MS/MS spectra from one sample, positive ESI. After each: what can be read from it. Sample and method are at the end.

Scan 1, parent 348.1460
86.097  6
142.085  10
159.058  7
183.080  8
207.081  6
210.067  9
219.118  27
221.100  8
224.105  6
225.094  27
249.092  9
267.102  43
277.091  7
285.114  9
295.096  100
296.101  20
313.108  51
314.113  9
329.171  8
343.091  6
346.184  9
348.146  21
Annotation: Losses from the precursor: H2O + NH3 to 313.108. Best ion formula, uncertain: C18H22NO6+. Estimated probability 0.79. Retention 3.4 min.

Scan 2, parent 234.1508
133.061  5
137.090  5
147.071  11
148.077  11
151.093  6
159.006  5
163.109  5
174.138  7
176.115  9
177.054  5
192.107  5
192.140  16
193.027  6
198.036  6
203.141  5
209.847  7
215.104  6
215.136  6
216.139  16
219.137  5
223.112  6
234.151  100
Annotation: Losses from the precursor: H2O to 216.139, C2H2O to 192.140. Best ion formula, uncertain: C14H20NO2+. Retention 3.4 min.

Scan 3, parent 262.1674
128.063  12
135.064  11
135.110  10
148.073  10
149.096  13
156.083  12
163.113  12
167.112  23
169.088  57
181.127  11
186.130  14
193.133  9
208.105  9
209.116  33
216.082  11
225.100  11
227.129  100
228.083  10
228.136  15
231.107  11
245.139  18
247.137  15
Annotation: Losses from the precursor: H2O + NH3 to 227.129. Best ion formula, uncertain: C12H24NO5+. This scan alone may not settle the call. Retention 3.4 min.

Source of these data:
Species: Mus musculus
Acquired on: maXis
Preparation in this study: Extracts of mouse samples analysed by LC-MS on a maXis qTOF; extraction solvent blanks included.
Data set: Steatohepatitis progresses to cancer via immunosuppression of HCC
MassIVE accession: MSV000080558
